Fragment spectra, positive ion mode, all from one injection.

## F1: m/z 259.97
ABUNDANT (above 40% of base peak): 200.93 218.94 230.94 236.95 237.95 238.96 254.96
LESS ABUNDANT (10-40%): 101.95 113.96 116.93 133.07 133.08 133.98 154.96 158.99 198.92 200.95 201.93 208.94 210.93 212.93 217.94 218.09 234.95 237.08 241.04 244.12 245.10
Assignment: Likely inorganic or metal-containing ion. RT = 328 s

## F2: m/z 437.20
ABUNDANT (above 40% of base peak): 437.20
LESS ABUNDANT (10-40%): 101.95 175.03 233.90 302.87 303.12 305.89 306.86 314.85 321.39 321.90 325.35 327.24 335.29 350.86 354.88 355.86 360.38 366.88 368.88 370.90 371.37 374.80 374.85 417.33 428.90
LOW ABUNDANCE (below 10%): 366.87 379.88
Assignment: Best ion formula, uncertain: C24H30NaO6+. Another ion of the same compound would help confirm this. RT = 323 s

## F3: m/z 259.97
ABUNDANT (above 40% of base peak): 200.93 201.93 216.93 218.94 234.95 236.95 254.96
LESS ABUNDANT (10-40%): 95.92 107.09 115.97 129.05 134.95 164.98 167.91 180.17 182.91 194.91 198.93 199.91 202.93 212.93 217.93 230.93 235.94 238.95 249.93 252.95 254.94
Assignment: Likely inorganic or metal-containing ion. RT = 324 s

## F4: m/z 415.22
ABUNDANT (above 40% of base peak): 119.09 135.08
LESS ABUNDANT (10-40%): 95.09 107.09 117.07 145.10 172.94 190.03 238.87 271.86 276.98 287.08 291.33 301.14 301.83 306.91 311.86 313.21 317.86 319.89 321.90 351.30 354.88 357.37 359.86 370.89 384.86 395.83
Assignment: Best ion formula, uncertain: C24H31O6+. A better scan would help confirm this. RT = 331 s

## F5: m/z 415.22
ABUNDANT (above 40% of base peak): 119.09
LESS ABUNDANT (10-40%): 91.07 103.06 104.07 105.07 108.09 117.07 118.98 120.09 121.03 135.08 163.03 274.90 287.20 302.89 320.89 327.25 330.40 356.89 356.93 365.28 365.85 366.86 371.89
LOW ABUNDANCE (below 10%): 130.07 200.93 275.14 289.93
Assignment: Best ion formula, uncertain: C24H31O6+. A better scan would help confirm this. RT = 333 s

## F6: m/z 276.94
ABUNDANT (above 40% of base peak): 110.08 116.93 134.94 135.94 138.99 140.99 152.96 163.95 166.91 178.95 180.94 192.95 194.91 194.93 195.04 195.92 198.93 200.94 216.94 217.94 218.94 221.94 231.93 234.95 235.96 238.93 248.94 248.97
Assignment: Likely inorganic or metal-containing ion. RT = 315 s

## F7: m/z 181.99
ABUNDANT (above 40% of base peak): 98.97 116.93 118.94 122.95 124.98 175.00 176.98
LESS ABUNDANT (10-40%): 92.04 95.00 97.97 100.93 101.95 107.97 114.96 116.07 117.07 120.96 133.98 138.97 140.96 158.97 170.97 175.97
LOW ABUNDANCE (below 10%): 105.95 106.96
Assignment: Likely inorganic or metal-containing ion. RT = 322 s

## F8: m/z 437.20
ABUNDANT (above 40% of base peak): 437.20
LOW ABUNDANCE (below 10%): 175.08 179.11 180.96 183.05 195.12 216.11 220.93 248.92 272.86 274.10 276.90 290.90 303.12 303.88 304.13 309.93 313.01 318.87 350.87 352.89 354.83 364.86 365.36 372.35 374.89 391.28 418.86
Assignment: Best ion formula, uncertain: C24H30NaO6+. Another ion of the same compound would help confirm this. RT = 325 s

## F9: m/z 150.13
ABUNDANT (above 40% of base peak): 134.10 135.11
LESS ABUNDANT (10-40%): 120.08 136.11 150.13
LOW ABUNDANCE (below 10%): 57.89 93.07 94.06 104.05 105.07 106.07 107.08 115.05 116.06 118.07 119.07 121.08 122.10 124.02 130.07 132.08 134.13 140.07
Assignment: Composition C10H16N+; not identified further. Class: Pyridines and derivatives. A better scan would help confirm this. RT = 332 s

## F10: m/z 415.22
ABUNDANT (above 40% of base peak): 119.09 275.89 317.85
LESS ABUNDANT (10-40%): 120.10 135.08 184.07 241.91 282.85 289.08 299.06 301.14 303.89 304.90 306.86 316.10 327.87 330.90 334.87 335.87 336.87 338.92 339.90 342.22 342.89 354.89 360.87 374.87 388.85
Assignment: Best ion formula, uncertain: C24H31O6+. A better scan would help confirm this. RT = 327 s

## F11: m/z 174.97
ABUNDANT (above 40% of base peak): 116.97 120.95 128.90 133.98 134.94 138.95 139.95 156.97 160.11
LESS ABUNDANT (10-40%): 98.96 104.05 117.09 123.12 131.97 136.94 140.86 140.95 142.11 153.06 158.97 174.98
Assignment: Likely inorganic or metal-containing ion. RT = 331 s

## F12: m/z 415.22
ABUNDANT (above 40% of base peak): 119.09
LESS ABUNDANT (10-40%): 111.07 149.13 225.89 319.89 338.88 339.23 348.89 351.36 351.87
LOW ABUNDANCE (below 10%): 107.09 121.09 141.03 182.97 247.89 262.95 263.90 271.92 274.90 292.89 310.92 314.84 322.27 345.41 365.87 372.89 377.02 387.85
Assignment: Best ion formula, uncertain: C24H31O6+. A better scan would help confirm this. RT = 325 s

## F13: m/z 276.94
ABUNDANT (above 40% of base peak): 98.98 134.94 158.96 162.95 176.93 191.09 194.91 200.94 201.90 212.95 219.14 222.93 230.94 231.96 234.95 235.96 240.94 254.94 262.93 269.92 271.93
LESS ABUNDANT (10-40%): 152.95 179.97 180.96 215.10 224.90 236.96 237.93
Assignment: Likely inorganic or metal-containing ion. RT = 314 s

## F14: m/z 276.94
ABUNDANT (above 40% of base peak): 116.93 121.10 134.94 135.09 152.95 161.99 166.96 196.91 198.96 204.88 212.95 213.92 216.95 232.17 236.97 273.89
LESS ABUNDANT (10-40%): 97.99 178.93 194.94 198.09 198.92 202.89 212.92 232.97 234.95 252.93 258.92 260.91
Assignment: Likely inorganic or metal-containing ion. RT = 328 s

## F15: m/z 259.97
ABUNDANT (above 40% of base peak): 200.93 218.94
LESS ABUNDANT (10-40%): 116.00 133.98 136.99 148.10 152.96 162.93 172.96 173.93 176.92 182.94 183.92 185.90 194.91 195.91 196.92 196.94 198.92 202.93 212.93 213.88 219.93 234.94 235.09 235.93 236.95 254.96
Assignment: Likely inorganic or metal-containing ion. RT = 342 s

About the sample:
Organism or sample type: Homo sapiens
Acquired on: maXis
Extract: ethyl acetate then methanol
Material: sputum
Method: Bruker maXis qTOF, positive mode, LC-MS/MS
Clinical group: cystic fibrosis
Title: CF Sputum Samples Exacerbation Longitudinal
